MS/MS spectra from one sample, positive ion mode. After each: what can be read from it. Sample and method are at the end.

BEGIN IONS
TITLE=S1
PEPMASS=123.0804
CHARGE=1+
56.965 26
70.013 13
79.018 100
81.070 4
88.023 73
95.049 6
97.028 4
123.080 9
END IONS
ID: Ion C8H11O+, likely [M+H]+ of C8H10O; structure open. Much of the strong signal is not assigned to this ion. Retention time: 89 s.

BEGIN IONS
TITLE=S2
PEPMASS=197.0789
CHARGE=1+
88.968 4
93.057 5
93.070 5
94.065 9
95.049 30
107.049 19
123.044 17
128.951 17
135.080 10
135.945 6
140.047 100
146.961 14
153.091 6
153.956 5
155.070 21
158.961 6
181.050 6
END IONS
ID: Best ion formula, uncertain: C10H13O4+. Retention time: 57 s.
Peak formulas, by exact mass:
93.070 C7H9+
95.049 C6H7O+
107.049 C7H7O+ loss of C3H6O3
123.044 C7H7O2+ loss of C3H6O2
135.080 C9H11O+ loss of CH2O3
140.047 C7H8O3+•
153.091 C9H13O2+ loss of CO2
155.070 C8H11O3+ loss of C2H2O
181.050 C9H9O4+ loss of CH4

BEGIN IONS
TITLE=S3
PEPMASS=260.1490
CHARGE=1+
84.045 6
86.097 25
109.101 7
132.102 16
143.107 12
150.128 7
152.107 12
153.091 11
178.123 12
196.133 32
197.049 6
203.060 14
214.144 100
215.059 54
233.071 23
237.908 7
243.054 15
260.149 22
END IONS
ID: Ion C12H22NO5+, likely [M+H]+ of C12H21NO5; structure open. Retention time: 57 s.
Peak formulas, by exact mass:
84.045 C4H6NO+
86.097 C5H12N+
109.101 C8H13+
132.102 C6H14NO2+
143.107 C8H15O2+
150.128 C10H16N+
152.107 C9H14NO+
153.091 C9H13O2+
178.123 C11H16NO+ loss of CH6O4
196.133 C11H18NO2+ loss of CH2O2 + H2O
214.144 C11H20NO3+ loss of CH2O2
260.149 precursor

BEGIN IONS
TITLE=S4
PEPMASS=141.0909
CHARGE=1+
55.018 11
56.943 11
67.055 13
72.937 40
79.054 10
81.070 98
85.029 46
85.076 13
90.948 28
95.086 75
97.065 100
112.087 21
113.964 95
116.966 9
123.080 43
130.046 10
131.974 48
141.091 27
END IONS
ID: Ion C8H13O2+, likely [M+H]+ of C8H12O2; structure open. Retention time: 67 s.
Peak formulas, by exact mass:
55.018 C3H3O+ loss of C5H10O
67.055 C5H7+ loss of C3H6O2
79.054 C6H7+ loss of C2H6O2
81.070 C6H9+ loss of C2H4O2
85.029 C4H5O2+ loss of C4H8
95.086 C7H11+ loss of CH2O2
97.065 C6H9O+ loss of C2H4O
123.080 C8H11O+ loss of H2O
141.091 precursor

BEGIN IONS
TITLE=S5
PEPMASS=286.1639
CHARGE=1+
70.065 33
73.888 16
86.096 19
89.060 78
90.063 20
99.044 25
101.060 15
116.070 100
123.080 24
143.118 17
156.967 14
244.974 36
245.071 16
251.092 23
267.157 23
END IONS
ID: Fragments with one fitting formula: 116.070 C5H10NO2+, 101.060 C5H9O2+, 89.060 C4H9O2+, 86.096 C5H12N+, 70.065 C4H8N+. Often a marker: 89.060 (polyethylene glycol unit), 86.096 (leucine or isoleucine immonium), 70.065 (proline immonium); isomers are possible. Retention time: 86 s.

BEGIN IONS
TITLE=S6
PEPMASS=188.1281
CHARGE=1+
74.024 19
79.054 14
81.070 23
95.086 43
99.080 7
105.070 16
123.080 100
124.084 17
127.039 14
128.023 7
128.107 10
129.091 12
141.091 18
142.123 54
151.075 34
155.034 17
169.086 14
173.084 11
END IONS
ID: Ion C9H18NO3+, likely [M+H]+ of C9H17NO3; structure open. Retention time: 82 s.
Peak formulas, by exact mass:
74.024 C2H4NO2+
79.054 C6H7+
81.070 C6H9+
95.086 C7H11+ loss of C2H7NO3
99.080 C6H11O+ loss of C3H7NO2
105.070 C8H9+ loss of CH9NO3
123.080 C8H11O+ loss of CH7NO2
128.107 C7H14NO+ loss of C2H4O2
129.091 C7H13O2+ loss of C2H5NO
141.091 C8H13O2+ loss of CH5NO
142.123 C8H16NO+ loss of CH2O2

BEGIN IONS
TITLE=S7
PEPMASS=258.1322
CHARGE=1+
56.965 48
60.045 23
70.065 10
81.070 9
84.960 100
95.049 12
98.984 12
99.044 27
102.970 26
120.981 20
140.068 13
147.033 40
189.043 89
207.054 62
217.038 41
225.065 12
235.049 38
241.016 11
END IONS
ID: Fragments with one fitting formula: 81.070 C6H9+, 70.065 C4H8N+, 60.045 C2H6NO+. Retention time: 76 s.

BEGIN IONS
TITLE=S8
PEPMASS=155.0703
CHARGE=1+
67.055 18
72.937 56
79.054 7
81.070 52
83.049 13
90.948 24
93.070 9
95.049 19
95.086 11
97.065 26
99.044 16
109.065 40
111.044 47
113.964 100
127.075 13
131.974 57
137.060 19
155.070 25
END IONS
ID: Ion C8H11O3+, likely [M+H]+ of C8H10O3; structure open. Retention time: 64 s.
Peak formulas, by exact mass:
67.055 C5H7+ loss of C3H4O3
79.054 C6H7+ loss of C2H4O3
81.070 C6H9+ loss of C2H2O3
83.049 C5H7O+ loss of C3H4O2
93.070 C7H9+ loss of CH2O3
95.049 C6H7O+ loss of C2H4O2
97.065 C6H9O+ loss of C2H2O2
99.044 C5H7O2+ loss of C3H4O
109.065 C7H9O+ loss of CH2O2
111.044 C6H7O2+ loss of C2H4O
127.075 C7H11O2+ loss of CO
137.060 C8H9O2+ loss of H2O
155.070 precursor

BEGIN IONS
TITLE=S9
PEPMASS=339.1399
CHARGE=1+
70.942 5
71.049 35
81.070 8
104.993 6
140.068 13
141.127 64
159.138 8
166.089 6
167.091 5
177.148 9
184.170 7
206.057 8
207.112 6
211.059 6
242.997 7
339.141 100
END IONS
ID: Ranked ion formulas (unconfirmed): C12H23N2O9+, score 0.52. The first would be C12H22N2O9 as [M+H]+. Under C12H23N2O9+: fragments: 211.059 C10H11O5+, 207.112 C11H15N2O2+, 177.148 C9H21O3+, 167.091 C6H15O5+, 159.138 C9H19O2+, 141.127 C9H17O+, 81.070 C6H9+, 71.049 C4H7O+. Retention time: 77 s.

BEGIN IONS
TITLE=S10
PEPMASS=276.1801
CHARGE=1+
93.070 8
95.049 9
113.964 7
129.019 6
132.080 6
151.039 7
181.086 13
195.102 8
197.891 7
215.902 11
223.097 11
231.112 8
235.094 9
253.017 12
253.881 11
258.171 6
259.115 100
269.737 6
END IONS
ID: Best ion formula, uncertain: C13H26NO5+. Much of the strong signal is not assigned to this ion. Retention time: 65 s.

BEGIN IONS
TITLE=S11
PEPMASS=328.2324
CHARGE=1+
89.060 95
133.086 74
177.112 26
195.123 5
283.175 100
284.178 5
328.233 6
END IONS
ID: [M+NH4]+ of C14H30O7; best candidate, uncertain: CCOCCOCCOCCOCCOCCOCCO. Class: Organooxygen compounds. Retention time: 81 s.
Peak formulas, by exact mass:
89.060 C4H9O2+
133.086 C6H13O3+
177.112 C8H17O4+
195.123 C8H19O5+
283.175 C12H27O7+ loss of C2H7N
328.233 precursor
Structure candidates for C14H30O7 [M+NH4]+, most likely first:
CCOCCOCCOCCOCCOCCOCCO 63%
none of these 37%

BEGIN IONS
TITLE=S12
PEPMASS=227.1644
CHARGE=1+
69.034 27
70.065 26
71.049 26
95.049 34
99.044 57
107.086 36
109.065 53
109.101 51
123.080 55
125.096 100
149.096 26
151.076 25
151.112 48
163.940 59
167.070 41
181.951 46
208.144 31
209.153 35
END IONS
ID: Neutral losses: H2O to 209.153. Fragments with one fitting formula: 151.112 C10H15O+, 109.101 C8H13+, 107.086 C8H11+, 71.049 C4H7O+, 69.034 C4H5O+. Retention time: 86 s.

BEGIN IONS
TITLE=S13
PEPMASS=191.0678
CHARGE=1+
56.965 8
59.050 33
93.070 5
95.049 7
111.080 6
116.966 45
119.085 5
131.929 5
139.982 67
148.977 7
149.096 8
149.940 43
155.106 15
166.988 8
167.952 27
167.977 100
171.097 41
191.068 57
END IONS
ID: Composition C9H12NaO3+; not identified further. This ion alone may not settle the call. Much of the strong signal is not assigned to this ion. Retention time: 84 s.

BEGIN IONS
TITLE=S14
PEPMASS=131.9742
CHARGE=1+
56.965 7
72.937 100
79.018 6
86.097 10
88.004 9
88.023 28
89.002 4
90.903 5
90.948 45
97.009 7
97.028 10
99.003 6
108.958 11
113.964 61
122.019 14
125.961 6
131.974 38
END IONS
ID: Reads as inorganic or metal-containing ion. Retention time: 90 s.

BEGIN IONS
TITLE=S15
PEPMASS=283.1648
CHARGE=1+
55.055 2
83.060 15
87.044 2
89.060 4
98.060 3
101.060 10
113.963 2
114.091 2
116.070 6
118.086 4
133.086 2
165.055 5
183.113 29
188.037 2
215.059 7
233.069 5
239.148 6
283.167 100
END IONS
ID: Best ion formula, uncertain: C14H23N2O4+. The call may need more than this one scan. Retention time: 57 s.
Peak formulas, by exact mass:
55.055 C4H7+
83.060 C4H7N2+
87.044 C4H7O2+
98.060 C5H8NO+
101.060 C5H9O2+
114.091 C6H12NO+
116.070 C5H10NO2+
118.086 C5H12NO2+
165.055 C9H9O3+
183.113 C9H15N2O2+
283.167 precursor

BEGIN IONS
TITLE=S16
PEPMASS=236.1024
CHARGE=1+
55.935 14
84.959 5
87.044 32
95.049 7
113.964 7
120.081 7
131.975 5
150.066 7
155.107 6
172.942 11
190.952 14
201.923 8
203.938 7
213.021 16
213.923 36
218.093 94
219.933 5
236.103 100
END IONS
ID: Best ion formula, uncertain: C11H14N3O3+. Retention time: 58 s.
Peak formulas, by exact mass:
87.044 C4H7O2+
95.049 C6H7O+
120.081 C8H10N+
150.066 C7H8N3O+ loss of C4H6O2
218.093 C11H12N3O2+ loss of H2O
236.103 precursor

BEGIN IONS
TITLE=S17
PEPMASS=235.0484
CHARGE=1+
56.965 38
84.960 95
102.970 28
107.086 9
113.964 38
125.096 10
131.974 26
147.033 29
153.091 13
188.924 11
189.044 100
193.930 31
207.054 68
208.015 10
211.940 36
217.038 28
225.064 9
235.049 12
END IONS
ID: Reads as calcium adduct ion (CaC7H15O6+). Retention time: 80 s.

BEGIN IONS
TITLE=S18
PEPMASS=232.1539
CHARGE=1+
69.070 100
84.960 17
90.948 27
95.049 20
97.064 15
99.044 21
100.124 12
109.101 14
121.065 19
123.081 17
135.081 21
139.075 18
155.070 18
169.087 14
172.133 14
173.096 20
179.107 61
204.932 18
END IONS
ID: Best ion formula, uncertain: C11H22NO4+. Retention time: 80 s.
Peak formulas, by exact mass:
69.070 C5H9+
95.049 C6H7O+
97.064 C6H9O+
99.044 C5H7O2+
109.101 C8H13+
121.065 C8H9O+
123.081 C8H11O+
135.081 C9H11O+ loss of C2H11NO3
139.075 C8H11O2+ loss of C3H11NO2
155.070 C8H11O3+ loss of C3H11NO
172.133 C9H18NO2+ loss of C2H4O2
179.107 C11H15O2+ loss of 2 H2O + NH3

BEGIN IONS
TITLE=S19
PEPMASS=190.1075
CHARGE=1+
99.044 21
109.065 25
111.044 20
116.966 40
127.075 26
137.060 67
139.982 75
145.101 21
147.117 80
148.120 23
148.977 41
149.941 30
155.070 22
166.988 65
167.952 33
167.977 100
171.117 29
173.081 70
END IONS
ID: Ion C8H16NO4+, likely [M+NH4]+ of C8H12O4; structure open. Much of the strong signal is not assigned to this ion. Retention time: 60 s.

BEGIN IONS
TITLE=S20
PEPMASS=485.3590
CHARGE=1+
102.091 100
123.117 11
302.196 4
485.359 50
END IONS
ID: Tentatively CC1(C)CC(OC(=O)CCC(=O)OC2CC(C)(C)N(CCO)C(C)(C)C2)CC(C)(C)N1CCO or a related isomer (C26H48N2O6, [M+H]+). Class: Piperidines. Retention time: 89 s.
Peak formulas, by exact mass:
102.091 C5H12NO+
123.117 C9H15+
302.196 C15H28NO5+
485.359 precursor
Structure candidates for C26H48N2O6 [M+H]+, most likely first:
CC1(C)CC(OC(=O)CCC(=O)OC2CC(C)(C)N(CCO)C(C)(C)C2)CC(C)(C)N1CCO 42%
CCON1C(C)(C)CC(OC(=O)CCC(=O)OC2CC(C)(C)N(OCC)C(C)(C)C2)CC1(C)C 4%
none of these 54%

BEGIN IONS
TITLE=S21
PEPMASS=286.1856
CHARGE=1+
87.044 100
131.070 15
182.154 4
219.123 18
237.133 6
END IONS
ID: Ion C11H28NO7+, likely [M+NH4]+ of C11H24O7; structure open. Retention time: 61 s.
Peak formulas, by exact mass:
87.044 C4H7O2+
131.070 C6H11O3+
219.123 C10H19O5+ loss of CH9NO2
237.133 C10H21O6+ loss of CH7NO
Structure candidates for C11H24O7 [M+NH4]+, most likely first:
COC(O)COCCOCCOCCOCCO 15%
none of these 85%

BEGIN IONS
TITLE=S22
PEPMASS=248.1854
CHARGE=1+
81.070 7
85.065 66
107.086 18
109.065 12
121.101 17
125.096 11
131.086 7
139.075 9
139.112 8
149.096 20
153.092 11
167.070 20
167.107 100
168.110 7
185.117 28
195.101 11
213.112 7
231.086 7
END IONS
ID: Ion C12H26NO4+, likely [M+NH4]+ of C12H22O4; structure open. Retention time: 68 s.
Peak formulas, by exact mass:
81.070 C6H9+
85.065 C5H9O+
107.086 C8H11+
109.065 C7H9O+
121.101 C9H13+
125.096 C8H13O+
131.086 C10H11+
139.112 C9H15O+
149.096 C10H13O+ loss of C2H13NO3
153.092 C9H13O2+ loss of C3H13NO2
167.107 C10H15O2+ loss of C2H11NO2
185.117 C10H17O3+ loss of C2H9NO

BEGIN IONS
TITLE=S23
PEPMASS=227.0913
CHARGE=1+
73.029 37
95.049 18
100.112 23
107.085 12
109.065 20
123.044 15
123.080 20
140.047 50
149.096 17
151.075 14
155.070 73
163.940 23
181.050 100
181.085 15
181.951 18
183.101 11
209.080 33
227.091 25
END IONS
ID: Tentatively COc1cc(C(=O)CCO)cc(OC)c1O or a related isomer (C11H14O5, [M+H]+). Class: Organooxygen compounds. Retention time: 72 s.
Peak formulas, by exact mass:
73.029 C3H5O2+
95.049 C6H7O+
107.085 C8H11+
109.065 C7H9O+
123.044 C7H7O2+
123.080 C8H11O+
140.047 C7H8O3+•
149.096 C10H13O+ loss of CH2O4
151.075 C9H11O2+ loss of C2H4O3
155.070 C8H11O3+ loss of C3H4O2
181.050 C9H9O4+ loss of C2H6O
181.085 C10H13O3+ loss of CH2O2
183.101 C10H15O3+ loss of CO2
209.080 C11H13O4+ loss of H2O
227.091 precursor
Structure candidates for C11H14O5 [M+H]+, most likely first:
COc1cc(C(=O)CCO)cc(OC)c1O 39%
3-hydroxy-1-(3-hydroxy-4,5-dimethoxyphenyl)propan-1-one, COc1cc(C(=O)CCO)cc(O)c1OC 4%
none of these 57%

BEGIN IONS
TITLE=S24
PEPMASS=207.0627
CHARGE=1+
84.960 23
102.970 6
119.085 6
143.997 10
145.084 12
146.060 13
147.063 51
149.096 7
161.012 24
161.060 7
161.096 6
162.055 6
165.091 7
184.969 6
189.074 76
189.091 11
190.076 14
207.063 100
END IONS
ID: Best ion formula, uncertain: C9H12NaO4+. This ion alone may not settle the call. Much of the strong signal is not assigned to this ion. Retention time: 54 s.

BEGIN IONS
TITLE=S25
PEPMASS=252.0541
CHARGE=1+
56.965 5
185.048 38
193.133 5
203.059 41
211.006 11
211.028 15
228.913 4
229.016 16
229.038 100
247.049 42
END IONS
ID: Reads as metal adduct ion. Retention time: 66 s.

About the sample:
Sample origin: Homo sapiens
Instrument: Q Exactive
Study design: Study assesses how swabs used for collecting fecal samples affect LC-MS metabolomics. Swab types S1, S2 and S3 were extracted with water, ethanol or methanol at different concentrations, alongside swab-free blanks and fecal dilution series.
Method: C18 RP-UHPLC Q Exactive positive
Dose: 1 mg feces
Material: feces
Project: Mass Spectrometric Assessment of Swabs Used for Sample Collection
